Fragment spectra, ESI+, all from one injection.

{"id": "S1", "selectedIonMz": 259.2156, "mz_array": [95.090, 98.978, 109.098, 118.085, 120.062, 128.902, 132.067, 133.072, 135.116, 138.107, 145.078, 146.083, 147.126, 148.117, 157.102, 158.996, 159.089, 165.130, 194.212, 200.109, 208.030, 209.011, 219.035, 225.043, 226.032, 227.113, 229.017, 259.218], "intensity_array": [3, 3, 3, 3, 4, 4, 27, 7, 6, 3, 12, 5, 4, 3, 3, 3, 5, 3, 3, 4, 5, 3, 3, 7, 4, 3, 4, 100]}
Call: Best ion formula, uncertain: C17H27N2+. A better scan would help confirm this. Retention time: 5.5 min.

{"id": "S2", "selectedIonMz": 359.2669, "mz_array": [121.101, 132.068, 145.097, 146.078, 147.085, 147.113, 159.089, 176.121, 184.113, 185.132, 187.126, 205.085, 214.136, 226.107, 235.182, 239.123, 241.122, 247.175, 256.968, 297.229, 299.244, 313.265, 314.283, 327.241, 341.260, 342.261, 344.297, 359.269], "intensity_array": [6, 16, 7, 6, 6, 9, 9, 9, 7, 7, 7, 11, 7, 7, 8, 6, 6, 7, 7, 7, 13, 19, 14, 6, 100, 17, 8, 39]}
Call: Best ion formula, uncertain: C22H35N2O2+. Retention time: 5.5 min.
Assigned peaks: 121.101 C9H13+ | 145.097 C6H13N2O2+ | 147.113 C6H15N2O2+ | 184.113 C13H14N+ | 185.132 C14H17+ | 235.182 C14H23N2O+ | 313.265 C21H33N2+ (loss of CH2O2) | 327.241 C21H31N2O+ (loss of CH4O) | 341.260 C22H33N2O+ (loss of H2O) | 359.269 C22H35N2O2+ (precursor)

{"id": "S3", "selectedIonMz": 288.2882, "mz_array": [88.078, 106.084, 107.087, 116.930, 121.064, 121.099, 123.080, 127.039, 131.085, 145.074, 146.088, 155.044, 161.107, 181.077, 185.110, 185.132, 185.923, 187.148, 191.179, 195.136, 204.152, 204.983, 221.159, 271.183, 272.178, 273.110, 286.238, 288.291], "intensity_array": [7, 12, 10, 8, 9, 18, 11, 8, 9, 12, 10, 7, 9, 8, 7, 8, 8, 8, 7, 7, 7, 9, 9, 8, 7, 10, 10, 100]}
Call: Ion formula C17H38NO2+; adduct and structure open. A better scan would help confirm this. Retention time: 5.5 min.

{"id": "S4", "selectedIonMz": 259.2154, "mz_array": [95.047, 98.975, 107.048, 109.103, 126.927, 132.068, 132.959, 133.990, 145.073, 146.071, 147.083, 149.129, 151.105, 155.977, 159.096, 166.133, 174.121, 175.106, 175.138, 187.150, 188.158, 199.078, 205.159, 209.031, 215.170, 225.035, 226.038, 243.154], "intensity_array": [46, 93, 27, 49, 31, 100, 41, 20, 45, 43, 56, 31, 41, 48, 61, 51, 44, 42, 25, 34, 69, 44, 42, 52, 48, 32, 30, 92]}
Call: Best ion formula, uncertain: C17H27N2+. A better scan would help confirm this. Much of the strong signal is not assigned to this ion. Retention time: 5.5 min.

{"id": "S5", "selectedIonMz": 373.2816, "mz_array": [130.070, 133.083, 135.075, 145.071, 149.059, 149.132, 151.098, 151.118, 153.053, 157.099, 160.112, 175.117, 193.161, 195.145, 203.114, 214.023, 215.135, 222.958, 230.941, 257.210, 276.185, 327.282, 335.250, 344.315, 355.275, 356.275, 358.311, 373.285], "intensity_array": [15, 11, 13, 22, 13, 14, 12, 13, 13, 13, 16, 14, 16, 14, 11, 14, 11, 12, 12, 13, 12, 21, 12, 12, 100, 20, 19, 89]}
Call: Best ion formula, uncertain: C23H37N2O2+. Retention time: 5.7 min.

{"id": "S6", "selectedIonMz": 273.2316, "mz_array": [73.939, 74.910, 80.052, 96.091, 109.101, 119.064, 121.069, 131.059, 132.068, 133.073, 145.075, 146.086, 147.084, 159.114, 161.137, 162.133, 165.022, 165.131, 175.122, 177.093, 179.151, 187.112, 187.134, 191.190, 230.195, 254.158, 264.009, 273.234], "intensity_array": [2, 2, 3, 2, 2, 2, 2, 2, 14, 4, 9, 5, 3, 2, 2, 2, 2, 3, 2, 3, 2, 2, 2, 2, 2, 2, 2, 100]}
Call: Best ion formula, uncertain: C18H29N2+. A better scan would help confirm this. Retention time: 5.8 min.

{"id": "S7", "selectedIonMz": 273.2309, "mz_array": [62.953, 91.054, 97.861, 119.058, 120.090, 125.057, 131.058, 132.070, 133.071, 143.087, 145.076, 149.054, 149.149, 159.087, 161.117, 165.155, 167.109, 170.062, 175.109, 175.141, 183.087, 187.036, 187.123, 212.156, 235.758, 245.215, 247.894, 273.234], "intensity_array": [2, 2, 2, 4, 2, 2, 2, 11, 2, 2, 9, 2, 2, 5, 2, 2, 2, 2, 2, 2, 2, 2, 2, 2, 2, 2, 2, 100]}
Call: Best ion formula, uncertain: C18H29N2+. A better scan would help confirm this. Retention time: 5.8 min.

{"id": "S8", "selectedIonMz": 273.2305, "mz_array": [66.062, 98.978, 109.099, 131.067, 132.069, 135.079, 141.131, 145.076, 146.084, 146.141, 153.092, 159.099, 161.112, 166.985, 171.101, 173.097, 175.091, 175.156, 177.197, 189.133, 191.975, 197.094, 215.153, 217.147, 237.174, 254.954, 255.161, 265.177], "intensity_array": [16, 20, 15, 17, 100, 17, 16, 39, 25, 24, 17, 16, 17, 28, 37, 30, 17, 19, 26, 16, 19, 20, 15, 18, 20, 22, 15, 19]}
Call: Best ion formula, uncertain: C18H29N2+. A better scan would help confirm this. Retention time: 5.9 min.

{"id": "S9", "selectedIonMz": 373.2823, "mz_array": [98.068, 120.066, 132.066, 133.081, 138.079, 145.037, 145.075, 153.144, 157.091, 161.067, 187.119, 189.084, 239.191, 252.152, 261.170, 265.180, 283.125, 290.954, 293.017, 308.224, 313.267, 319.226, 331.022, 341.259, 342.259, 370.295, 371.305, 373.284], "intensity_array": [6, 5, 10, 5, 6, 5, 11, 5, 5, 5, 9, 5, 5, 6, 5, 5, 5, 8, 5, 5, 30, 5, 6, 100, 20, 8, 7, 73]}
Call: Best ion formula, uncertain: C23H37N2O2+. Retention time: 6.1 min.
Assigned peaks: 145.075 C9H9N2+ | 313.267 C21H33N2+ (loss of C2H4O2) | 341.259 C22H33N2O+ (loss of CH4O) | 373.284 C23H37N2O2+ (precursor)

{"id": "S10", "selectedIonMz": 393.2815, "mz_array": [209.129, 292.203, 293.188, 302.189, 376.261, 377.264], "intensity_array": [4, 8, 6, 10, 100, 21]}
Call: Tentatively CC(C)(C)C(=O)Nc1cc(NC(=O)C(C)(C)C)cc(NC(=O)C(C)(C)C)c1 (C21H33N3O3, [M+NH4]+). Likely class: Benzene and substituted derivatives. Retention time: 6.1 min.
Assigned peaks: 209.129 C11H17N2O2+ | 292.203 C16H26N3O2+ | 376.261 C21H34N3O3+ (loss of NH3)
Chance of each structure for C21H33N3O3 [M+NH4]+: CC(C)(C)C(=O)Nc1cc(NC(=O)C(C)(C)C)cc(NC(=O)C(C)(C)C)c1 67% | N-[3,5-bis(2-methylbutanoylamino)phenyl]-2-methylbutanamide, CCC(C)C(=O)Nc1cc(NC(=O)C(C)CC)cc(NC(=O)C(C)CC)c1 5% | something else 28%

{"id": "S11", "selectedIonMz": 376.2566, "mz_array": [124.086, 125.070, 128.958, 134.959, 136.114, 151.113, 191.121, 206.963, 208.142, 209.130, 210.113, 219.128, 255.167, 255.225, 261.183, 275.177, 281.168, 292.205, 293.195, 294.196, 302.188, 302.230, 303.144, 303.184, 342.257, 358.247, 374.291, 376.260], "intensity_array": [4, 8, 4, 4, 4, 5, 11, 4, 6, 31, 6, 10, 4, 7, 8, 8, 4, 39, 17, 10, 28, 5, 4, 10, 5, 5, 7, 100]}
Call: C21H34N3O3+; most likely C21H33N3O3 as [M+H]+. No structure assigned. Retention time: 6.2 min.
Assigned peaks: 124.086 C6H10N3+ | 125.070 C6H9N2O+ | 151.113 C10H15O+ | 208.142 C11H18N3O+ | 209.130 C11H17N2O2+ | 210.113 C11H16NO3+ | 261.183 C17H25O2+ | 275.177 C16H23N2O2+ | 281.168 C18H21N2O+ (loss of C3H13NO2) | 294.196 C19H24N3+ (loss of C2H10O3) | 302.188 C17H24N3O2+ (loss of C4H10O) | 358.247 C21H32N3O2+ (loss of H2O) | 376.260 C21H34N3O3+ (precursor)
Chance of each structure for C21H33N3O3 [M+H]+: CC(C)(C)C(=O)Nc1cc(NC(=O)C(C)(C)C)cc(NC(=O)C(C)(C)C)c1 44% | N-[3,5-bis(2-methylbutanoylamino)phenyl]-2-methylbutanamide, CCC(C)C(=O)Nc1cc(NC(=O)C(C)CC)cc(NC(=O)C(C)CC)c1 3% | something else 53%

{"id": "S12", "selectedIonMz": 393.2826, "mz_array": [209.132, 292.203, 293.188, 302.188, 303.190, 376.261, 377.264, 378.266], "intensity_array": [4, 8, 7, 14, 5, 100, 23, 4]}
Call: Tentatively CC(C)(C)C(=O)Nc1cc(NC(=O)C(C)(C)C)cc(NC(=O)C(C)(C)C)c1 (C21H33N3O3, [M+NH4]+). Likely class: Benzene and substituted derivatives. Retention time: 6.2 min.
Assigned peaks: 209.132 C16H17+ | 292.203 C16H26N3O2+ | 293.188 C16H25N2O3+ | 376.261 C21H34N3O3+ (loss of NH3)
Chance of each structure for C21H33N3O3 [M+NH4]+: CC(C)(C)C(=O)Nc1cc(NC(=O)C(C)(C)C)cc(NC(=O)C(C)(C)C)c1 67% | N-[3,5-bis(2-methylbutanoylamino)phenyl]-2-methylbutanamide, CCC(C)C(=O)Nc1cc(NC(=O)C(C)CC)cc(NC(=O)C(C)CC)c1 5% | something else 28%

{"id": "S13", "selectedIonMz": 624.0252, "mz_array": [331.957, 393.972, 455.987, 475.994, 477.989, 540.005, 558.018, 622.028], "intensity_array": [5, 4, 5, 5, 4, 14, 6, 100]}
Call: Reads as inorganic or metal-containing ion. A better scan would help confirm this. Retention time: 6.6 min.

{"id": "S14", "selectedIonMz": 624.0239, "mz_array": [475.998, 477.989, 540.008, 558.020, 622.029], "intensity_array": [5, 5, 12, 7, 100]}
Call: Reads as inorganic or metal-containing ion. A better scan would help confirm this. Retention time: 7.3 min.

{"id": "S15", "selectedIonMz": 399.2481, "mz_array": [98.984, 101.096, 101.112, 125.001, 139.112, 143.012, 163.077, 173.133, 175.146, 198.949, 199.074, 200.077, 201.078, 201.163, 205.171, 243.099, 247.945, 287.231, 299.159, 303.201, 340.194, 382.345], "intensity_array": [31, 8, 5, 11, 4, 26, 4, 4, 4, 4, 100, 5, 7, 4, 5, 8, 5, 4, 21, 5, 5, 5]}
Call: [M+H]+ of C18H39O7P, probably Tri(butoxyethyl)phosphate, CCCCOCCOP(=O)(OCCOCCCC)OCCOCCCC. Likely class: Organic phosphoric acids and derivatives. Retention time: 7.5 min.
Assigned peaks: 98.984 H4O4P+ | 101.096 C6H13O+ (*CCOCCCC) | 125.001 C2H6O4P+ | 139.112 C9H15O+ | 163.077 C10H11O2+ | 173.133 C13H17+ | 201.163 C15H21+ | 243.099 C8H20O6P+ | 299.159 C12H28O6P+ (*OP(=O)(OCCOCCCC)OCCOCCCC)
Chance of each structure for C18H39O7P [M+H]+: Tri(butoxyethyl)phosphate, CCCCOCCOP(=O)(OCCOCCCC)OCCOCCCC 85% | something else 15%

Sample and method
Instrument: impact
Preparation in this study: Sea surface water extracted on C18 or carbon solid phase; aerosol collected as sea spray; injections of 5-20 uL; reversed-phase LC on Bruker maXis Impact QTOF.
Extract: carbon solid-phase filter
Method: injection 20 uL
Material: sea surface water
Project: CAICE CARB C18 Aerosol Headspace Samples Maxis Impact LCMS Runs
Keywords: CAICE
Accession: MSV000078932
